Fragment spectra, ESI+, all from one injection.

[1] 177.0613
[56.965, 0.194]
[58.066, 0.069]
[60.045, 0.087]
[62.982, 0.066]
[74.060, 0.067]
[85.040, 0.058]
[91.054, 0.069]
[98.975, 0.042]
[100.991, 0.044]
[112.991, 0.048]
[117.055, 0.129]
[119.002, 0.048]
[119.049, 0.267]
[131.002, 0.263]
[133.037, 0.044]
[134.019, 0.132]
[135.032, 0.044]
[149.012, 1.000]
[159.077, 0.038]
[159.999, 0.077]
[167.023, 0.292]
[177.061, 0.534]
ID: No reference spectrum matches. Formula: undetermined. Elutes at 15 s.

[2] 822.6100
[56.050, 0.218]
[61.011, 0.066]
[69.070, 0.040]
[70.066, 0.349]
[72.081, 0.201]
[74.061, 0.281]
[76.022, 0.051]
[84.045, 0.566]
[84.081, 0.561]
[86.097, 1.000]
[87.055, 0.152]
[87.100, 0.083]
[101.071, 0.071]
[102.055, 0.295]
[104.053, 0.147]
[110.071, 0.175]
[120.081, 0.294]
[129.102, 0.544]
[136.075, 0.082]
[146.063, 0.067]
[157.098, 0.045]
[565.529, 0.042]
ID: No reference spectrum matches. Formula: undetermined. By mass alone: 136.075 C8H10NO+, 129.102 C6H13N2O+, 120.081 C8H10N+, 110.071 C5H8N3+, 102.055 C4H8NO2+, 101.071 C4H9N2O+, 87.055 C3H7N2O+, 86.097 C5H12N+, 84.081 C5H10N+, 84.045 C4H6NO+, 74.061 C3H8NO+, 72.081 C4H10N+, 70.066 C4H8N+, 56.050 C3H6N+. Commonly read as 120.081 (phenylalanine immonium), 110.071 (histidine immonium), 86.097 (leucine or isoleucine immonium), though other structures fit. Elutes at 262 s.

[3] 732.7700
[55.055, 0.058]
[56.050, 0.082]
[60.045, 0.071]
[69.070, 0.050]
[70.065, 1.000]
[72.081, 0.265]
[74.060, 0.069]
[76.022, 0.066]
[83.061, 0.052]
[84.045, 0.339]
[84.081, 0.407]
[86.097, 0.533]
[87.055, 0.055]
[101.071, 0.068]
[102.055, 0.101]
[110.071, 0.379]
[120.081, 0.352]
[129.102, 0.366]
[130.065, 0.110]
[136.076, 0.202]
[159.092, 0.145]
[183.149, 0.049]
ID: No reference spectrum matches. Candidate ion formulas, none certain: C48H98N3O+, score 0.14. By mass alone: 159.092 C10H11N2+, 136.076 C8H10NO+, 130.065 C9H8N+, 129.102 C6H13N2O+, 120.081 C8H10N+, 110.071 C5H8N3+, 102.055 C4H8NO2+, 101.071 C4H9N2O+, 87.055 C3H7N2O+, 86.097 C5H12N+, 84.081 C5H10N+, 84.045 C4H6NO+, 83.061 C4H7N2+, 74.060 C3H8NO+, 72.081 C4H10N+, 70.065 C4H8N+, 69.070 C5H9+, 60.045 C2H6NO+, 56.050 C3H6N+, 55.055 C4H7+. Commonly read as 136.076 (tyrosine immonium), 120.081 (phenylalanine immonium), 110.071 (histidine immonium), though other structures fit. Elutes at 275 s.

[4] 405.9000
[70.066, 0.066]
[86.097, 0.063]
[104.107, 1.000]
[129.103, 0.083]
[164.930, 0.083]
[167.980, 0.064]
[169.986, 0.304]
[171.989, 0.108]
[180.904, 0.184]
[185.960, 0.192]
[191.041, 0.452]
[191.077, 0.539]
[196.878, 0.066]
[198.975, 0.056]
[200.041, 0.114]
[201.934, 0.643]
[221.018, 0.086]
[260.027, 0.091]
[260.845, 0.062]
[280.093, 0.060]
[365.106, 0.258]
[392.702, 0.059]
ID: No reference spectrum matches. Formula: undetermined. By mass alone: 129.103 C6H13N2O+, 104.107 C5H14NO+, 86.097 C5H12N+, 70.066 C4H8N+. Commonly read as 104.107 (choline), though other structures fit. Elutes at 15 s.

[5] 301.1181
[57.020, 0.053]
[112.913, 0.076]
[227.119, 0.113] "C14H15N2O+ loss of C2H2O3"
[255.113, 1.000] "C15H15N2O2+ loss of CH2O2"
[301.117, 0.109] "precursor"
ID: C16H17N2O4+; most likely C16H16N2O4 as [M+H]+. No structure assigned. Elutes at 210 s.

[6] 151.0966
[67.054, 0.052] "C5H7+ loss of CH8O4"
[68.943, 0.048]
[81.070, 0.046]
[89.060, 1.000] "C4H9O2+ (piece *CCOCCO)"
[95.086, 0.123]
[128.964, 0.030]
[140.984, 0.038]
[146.974, 0.298]
ID: [M+H]+ of C6H14O4, probably Triethylene glycol, OCCOCCOCCO. Class: Organooxygen compounds. Elutes at 435 s.
Candidates for C6H14O4 [M+H]+, with the chance of each: Triethylene glycol, OCCOCCOCCO: 0.80; not listed: 0.20

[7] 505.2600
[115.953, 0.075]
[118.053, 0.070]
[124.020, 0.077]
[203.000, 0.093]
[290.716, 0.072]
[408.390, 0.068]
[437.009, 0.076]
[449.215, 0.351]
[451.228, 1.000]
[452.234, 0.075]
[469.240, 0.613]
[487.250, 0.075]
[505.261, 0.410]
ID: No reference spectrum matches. Formula: undetermined. Mass differences fit 2 H2O to 469.240, 3 H2O to 451.228. Elutes at 307 s.

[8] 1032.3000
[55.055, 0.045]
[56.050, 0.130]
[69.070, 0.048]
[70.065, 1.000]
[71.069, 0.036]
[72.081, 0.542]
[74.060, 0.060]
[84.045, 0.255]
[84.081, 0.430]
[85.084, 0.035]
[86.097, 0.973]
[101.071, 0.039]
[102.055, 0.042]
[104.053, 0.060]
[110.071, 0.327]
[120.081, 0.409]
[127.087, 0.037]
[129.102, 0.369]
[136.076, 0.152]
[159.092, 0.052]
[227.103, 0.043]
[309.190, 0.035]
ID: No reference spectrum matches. Formula: undetermined. By mass alone: 159.092 C10H11N2+, 136.076 C8H10NO+, 129.102 C6H13N2O+, 120.081 C8H10N+, 110.071 C5H8N3+, 86.097 C5H12N+, 84.081 C5H10N+, 84.045 C4H6NO+, 74.060 C3H8NO+, 72.081 C4H10N+, 70.065 C4H8N+, 56.050 C3H6N+. Commonly read as 136.076 (tyrosine immonium), 120.081 (phenylalanine immonium), 110.071 (histidine immonium), though other structures fit. Elutes at 295 s.

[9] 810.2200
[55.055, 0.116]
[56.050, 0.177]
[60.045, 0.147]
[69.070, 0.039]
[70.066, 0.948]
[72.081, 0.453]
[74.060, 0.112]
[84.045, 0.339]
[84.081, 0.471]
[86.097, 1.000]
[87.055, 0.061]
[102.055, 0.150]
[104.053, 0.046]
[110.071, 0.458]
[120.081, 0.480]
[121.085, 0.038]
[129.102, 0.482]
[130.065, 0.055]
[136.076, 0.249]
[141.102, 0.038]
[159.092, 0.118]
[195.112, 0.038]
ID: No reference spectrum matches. Formula: undetermined. By mass alone: 159.092 C10H11N2+, 136.076 C8H10NO+, 130.065 C9H8N+, 129.102 C6H13N2O+, 120.081 C8H10N+, 110.071 C5H8N3+, 102.055 C4H8NO2+, 87.055 C3H7N2O+, 86.097 C5H12N+, 84.081 C5H10N+, 84.045 C4H6NO+, 74.060 C3H8NO+, 72.081 C4H10N+, 70.066 C4H8N+, 60.045 C2H6NO+, 56.050 C3H6N+, 55.055 C4H7+. Commonly read as 136.076 (tyrosine immonium), 120.081 (phenylalanine immonium), 110.071 (histidine immonium), though other structures fit. Elutes at 277 s.

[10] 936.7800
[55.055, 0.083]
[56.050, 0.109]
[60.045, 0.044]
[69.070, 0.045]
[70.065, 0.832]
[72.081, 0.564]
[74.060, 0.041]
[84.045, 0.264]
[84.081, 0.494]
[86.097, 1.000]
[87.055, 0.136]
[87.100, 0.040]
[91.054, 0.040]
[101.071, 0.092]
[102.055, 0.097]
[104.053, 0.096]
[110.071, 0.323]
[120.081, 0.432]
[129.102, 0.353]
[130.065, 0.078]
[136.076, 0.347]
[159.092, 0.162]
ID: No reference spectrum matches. Formula: undetermined. By mass alone: 159.092 C10H11N2+, 136.076 C8H10NO+, 130.065 C9H8N+, 129.102 C6H13N2O+, 120.081 C8H10N+, 110.071 C5H8N3+, 102.055 C4H8NO2+, 101.071 C4H9N2O+, 87.055 C3H7N2O+, 86.097 C5H12N+, 84.081 C5H10N+, 84.045 C4H6NO+, 72.081 C4H10N+, 70.065 C4H8N+, 56.050 C3H6N+, 55.055 C4H7+. Commonly read as 159.092 (tryptophan immonium), 136.076 (tyrosine immonium), 120.081 (phenylalanine immonium), though other structures fit. Elutes at 281 s.

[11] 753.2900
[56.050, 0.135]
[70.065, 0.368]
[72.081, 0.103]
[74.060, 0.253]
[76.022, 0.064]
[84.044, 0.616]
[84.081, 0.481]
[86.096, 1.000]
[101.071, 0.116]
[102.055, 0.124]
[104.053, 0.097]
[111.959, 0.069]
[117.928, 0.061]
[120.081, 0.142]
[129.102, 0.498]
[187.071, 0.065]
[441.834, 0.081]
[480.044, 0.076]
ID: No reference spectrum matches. Candidate ion formulas, none certain: C35H49N2O14S+, score 0.13. By mass alone: 129.102 C6H13N2O+, 120.081 C8H10N+, 102.055 C4H8NO2+, 101.071 C4H9N2O+, 86.096 C5H12N+, 84.081 C5H10N+, 84.044 C4H6NO+, 74.060 C3H8NO+, 72.081 C4H10N+, 70.065 C4H8N+, 56.050 C3H6N+. Commonly read as 86.096 (leucine or isoleucine immonium), 84.081 (lysine or pipecolate immonium), 84.044 (glutamate or glutamine fragment), though other structures fit. Elutes at 359 s.

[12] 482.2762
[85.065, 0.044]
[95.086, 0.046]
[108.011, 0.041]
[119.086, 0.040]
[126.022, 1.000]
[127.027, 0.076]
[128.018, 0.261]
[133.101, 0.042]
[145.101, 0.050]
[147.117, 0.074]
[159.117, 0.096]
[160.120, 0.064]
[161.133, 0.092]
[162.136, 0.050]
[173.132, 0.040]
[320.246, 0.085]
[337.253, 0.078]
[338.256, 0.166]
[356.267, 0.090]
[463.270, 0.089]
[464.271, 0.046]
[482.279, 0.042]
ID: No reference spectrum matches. Formula: undetermined. By mass alone: 161.133 C12H17+, 159.117 C12H15+, 147.117 C11H15+. Elutes at 226 s.

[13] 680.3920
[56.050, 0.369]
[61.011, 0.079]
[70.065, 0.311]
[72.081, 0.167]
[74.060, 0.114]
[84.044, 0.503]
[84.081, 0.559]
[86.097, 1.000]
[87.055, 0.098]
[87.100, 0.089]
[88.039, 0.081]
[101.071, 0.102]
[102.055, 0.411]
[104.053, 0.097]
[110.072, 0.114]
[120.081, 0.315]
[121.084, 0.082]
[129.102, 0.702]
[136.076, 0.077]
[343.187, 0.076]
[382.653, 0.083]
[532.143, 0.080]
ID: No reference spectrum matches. Formula: undetermined. By mass alone: 136.076 C8H10NO+, 129.102 C6H13N2O+, 120.081 C8H10N+, 110.072 C5H8N3+, 102.055 C4H8NO2+, 101.071 C4H9N2O+, 87.055 C3H7N2O+, 86.097 C5H12N+, 84.081 C5H10N+, 84.044 C4H6NO+, 74.060 C3H8NO+, 72.081 C4H10N+, 70.065 C4H8N+, 56.050 C3H6N+. Commonly read as 120.081 (phenylalanine immonium), 86.097 (leucine or isoleucine immonium), 84.081 (lysine or pipecolate immonium), though other structures fit. Elutes at 294 s.

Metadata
Organism or sample type: Mus musculus
Acquired on: Q Exactive
Study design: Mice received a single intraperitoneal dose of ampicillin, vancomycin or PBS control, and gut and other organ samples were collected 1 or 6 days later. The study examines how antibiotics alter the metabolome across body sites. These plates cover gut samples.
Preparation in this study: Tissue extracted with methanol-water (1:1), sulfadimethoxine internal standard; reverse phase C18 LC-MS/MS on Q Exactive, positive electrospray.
Material: gallbladder
Extract: methanol-water (1:1)
Method: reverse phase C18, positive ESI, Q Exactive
Data set: ABX 3D Mouse Plates 1-16
Accession: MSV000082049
